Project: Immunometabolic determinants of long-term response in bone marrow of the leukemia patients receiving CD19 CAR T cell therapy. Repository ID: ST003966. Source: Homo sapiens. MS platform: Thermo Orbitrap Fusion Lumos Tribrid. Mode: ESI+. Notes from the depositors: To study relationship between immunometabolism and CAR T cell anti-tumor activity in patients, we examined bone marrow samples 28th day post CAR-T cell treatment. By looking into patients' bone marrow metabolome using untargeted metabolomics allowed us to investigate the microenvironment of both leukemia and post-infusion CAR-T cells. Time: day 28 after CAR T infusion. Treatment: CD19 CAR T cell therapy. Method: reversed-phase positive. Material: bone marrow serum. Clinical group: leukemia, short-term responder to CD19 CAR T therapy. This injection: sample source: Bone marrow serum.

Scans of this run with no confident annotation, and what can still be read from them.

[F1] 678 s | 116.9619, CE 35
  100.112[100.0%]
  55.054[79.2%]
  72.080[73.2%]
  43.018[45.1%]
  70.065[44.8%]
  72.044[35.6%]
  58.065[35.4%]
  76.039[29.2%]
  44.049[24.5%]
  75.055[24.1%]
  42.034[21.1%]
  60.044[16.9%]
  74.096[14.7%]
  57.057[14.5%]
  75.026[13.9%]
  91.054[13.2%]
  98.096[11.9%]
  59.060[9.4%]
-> Not annotated.

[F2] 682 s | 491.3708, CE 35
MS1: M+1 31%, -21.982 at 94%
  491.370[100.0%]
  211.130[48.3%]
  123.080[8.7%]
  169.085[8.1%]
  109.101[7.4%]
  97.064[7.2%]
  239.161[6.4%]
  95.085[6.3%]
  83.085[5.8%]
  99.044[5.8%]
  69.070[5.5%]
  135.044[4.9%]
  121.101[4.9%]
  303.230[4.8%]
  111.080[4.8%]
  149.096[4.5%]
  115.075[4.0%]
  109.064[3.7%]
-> Tentative formulas, best first: C28H52NaO5+, score 0.12. Low-mass fragments fit 149.096 C10H13O+, 123.080 C8H11O+, 121.101 C9H13+, 115.075 C6H11O2+, 111.080 C7H11O+, 109.101 C8H13+, 109.064 C7H9O+, 99.044 C5H7O2+, 97.064 C6H9O+, 95.085 C7H11+, 83.085 C6H11+, 69.070 C5H9+.

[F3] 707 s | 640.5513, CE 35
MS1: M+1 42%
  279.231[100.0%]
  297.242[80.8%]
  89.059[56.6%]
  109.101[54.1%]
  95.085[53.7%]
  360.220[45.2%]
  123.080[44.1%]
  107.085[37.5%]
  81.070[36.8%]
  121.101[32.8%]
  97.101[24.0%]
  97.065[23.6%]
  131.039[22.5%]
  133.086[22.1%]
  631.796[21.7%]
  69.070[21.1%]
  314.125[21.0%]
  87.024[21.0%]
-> Tentative composition C38H74NO6+.
Possible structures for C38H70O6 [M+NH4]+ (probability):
  CCCCCCC(O)CC=CCCCCCCCC(=O)OCCOC(=O)CCCCCCCC=CCC(O)CCCCCC, p=16%
  something else, p=84%
Assigned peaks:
  m/z 297.242 C18H33O3+
  m/z 279.231 C18H31O2+
  m/z 123.080 C8H11O+
  m/z 121.101 C9H13+
  m/z 109.101 C8H13+
  m/z 107.085 C8H11+
  m/z 97.101 C7H13+
  m/z 97.065 C6H9O+
  m/z 95.085 C7H11+
  m/z 81.070 C6H9+
  m/z 69.070 C5H9+

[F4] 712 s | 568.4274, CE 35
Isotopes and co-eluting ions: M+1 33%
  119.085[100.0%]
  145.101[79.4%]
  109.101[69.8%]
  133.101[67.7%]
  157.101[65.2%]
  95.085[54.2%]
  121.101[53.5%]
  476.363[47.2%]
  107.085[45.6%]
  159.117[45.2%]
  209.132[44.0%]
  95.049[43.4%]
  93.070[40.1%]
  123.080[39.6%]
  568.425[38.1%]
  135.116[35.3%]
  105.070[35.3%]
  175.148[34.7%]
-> Tentative formulas, best first: C36H59NO2P+, score 0.25. Low-mass fragments fit 159.117 C12H15+, 157.101 C12H13+, 145.101 C11H13+, 135.116 C10H15+, 133.101 C10H13+, 123.080 C8H11O+, 121.101 C9H13+, 119.085 C9H11+, 109.101 C8H13+, 107.085 C8H11+, 105.070 C8H9+, 95.085 C7H11+, 95.049 C6H7O+, 93.070 C7H9+.

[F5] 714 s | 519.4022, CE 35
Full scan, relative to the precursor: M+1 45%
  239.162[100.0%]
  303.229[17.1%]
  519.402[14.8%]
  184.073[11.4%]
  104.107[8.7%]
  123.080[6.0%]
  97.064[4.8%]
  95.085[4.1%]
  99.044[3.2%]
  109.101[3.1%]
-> Low-mass fragments fit 123.080 C8H11O+, 104.107 C5H14NO+.

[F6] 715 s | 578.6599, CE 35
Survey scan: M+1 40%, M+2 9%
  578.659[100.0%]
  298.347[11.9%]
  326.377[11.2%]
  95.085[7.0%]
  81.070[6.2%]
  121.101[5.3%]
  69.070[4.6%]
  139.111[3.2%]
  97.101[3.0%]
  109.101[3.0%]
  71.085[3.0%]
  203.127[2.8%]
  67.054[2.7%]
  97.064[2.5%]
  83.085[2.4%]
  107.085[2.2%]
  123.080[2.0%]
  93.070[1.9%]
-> Composition C40H84N+; not identified further.

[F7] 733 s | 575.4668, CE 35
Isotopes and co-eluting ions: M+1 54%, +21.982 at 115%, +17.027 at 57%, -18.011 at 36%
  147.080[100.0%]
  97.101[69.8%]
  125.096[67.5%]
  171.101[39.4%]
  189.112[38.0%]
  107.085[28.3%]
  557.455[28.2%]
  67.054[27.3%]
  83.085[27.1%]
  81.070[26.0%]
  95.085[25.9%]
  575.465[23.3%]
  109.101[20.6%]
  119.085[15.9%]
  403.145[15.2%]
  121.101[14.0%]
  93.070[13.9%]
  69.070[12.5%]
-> Tentative composition C36H63O5+. This spectrum alone may not be enough to confirm it.
Assigned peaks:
  m/z 575.465 C36H63O5+ precursor
  m/z 557.455 C36H61O4+ loss of H2O
  m/z 189.112 C9H17O4+
  m/z 171.101 C9H15O3+
  m/z 147.080 C10H11O+
  m/z 125.096 C8H13O+
  m/z 121.101 C9H13+
  m/z 119.085 C9H11+
  m/z 109.101 C8H13+
  m/z 107.085 C8H11+
  m/z 97.101 C7H13+
  m/z 95.085 C7H11+
  m/z 93.070 C7H9+
  m/z 83.085 C6H11+
  m/z 81.070 C6H9+
  m/z 69.070 C5H9+
  m/z 67.054 C5H7+

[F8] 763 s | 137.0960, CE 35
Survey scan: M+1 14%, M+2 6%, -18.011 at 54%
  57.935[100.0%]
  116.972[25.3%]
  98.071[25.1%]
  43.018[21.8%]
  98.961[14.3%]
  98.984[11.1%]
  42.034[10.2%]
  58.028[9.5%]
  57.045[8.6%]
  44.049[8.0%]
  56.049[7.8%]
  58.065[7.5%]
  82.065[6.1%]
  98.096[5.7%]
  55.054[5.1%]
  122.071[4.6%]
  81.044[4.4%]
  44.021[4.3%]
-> Tentative composition C9H13O+. Much of the strong signal is not assigned to this ion.

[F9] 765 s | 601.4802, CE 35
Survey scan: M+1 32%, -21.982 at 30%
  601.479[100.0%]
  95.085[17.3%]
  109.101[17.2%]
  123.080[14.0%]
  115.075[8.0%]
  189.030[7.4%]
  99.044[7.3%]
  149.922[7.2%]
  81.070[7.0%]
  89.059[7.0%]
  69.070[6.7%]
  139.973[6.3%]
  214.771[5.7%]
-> Tentative composition C36H66NaO5+. This ion alone may not settle the call.
Assigned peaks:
  m/z 601.479 C36H66NaO5+ precursor
  m/z 123.080 C8H11O+
  m/z 115.075 C6H11O2+
  m/z 109.101 C8H13+
  m/z 99.044 C5H7O2+
  m/z 95.085 C7H11+
  m/z 81.070 C6H9+
  m/z 69.070 C5H9+

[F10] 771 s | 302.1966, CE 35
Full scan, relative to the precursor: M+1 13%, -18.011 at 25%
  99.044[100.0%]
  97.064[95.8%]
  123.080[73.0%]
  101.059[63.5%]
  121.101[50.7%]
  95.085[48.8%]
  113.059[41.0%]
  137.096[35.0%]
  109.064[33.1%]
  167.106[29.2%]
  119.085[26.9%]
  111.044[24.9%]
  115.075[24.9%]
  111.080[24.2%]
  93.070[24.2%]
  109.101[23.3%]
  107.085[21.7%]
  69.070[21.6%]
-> Ion C15H28NO5+, likely [M+NH4]+ of C15H24O5; structure open.
Assigned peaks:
  m/z 167.106 C10H15O2+ loss of C5H13NO3
  m/z 137.096 C9H13O+ loss of C6H15NO4
  m/z 123.080 C8H11O+ loss of C7H17NO4
  m/z 121.101 C9H13+ loss of C6H15NO5
  m/z 119.085 C9H11+ loss of C6H17NO5
  m/z 115.075 C6H11O2+ loss of C9H17NO3
  m/z 113.059 C6H9O2+ loss of C9H19NO3
  m/z 111.080 C7H11O+ loss of C8H17NO4
  m/z 111.044 C6H7O2+ loss of C9H21NO3
  m/z 109.101 C8H13+ loss of C7H15NO5
  m/z 109.064 C7H9O+ loss of C8H19NO4
  m/z 107.085 C8H11+ loss of C7H17NO5
  m/z 101.059 C5H9O2+
  m/z 99.044 C5H7O2+
  m/z 97.064 C6H9O+
  m/z 95.085 C7H11+
  m/z 93.070 C7H9+
  m/z 69.070 C5H9+

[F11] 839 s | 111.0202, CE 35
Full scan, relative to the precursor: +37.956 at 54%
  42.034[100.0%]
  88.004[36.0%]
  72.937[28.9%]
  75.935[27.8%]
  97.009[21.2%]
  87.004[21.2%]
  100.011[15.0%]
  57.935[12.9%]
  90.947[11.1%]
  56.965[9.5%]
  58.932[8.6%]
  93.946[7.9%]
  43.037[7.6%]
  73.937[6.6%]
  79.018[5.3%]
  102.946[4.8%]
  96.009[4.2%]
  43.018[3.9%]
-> No confident match or formula.

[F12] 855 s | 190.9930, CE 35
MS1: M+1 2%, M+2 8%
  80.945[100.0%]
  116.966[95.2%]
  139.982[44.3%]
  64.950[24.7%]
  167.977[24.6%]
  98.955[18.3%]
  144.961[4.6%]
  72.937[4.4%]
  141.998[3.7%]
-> Likely inorganic or metal-containing ion.

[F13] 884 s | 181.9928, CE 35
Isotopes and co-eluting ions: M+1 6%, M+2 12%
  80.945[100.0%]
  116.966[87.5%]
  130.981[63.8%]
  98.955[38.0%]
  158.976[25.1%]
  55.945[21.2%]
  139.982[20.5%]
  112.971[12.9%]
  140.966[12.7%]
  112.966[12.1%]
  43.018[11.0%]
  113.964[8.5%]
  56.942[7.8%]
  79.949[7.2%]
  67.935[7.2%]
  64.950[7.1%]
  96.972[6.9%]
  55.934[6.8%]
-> Likely inorganic or metal-containing ion.

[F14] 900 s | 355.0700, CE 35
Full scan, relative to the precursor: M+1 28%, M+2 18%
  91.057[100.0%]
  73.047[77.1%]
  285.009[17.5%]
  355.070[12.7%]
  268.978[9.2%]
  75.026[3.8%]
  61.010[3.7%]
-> Likely siloxane background ion.
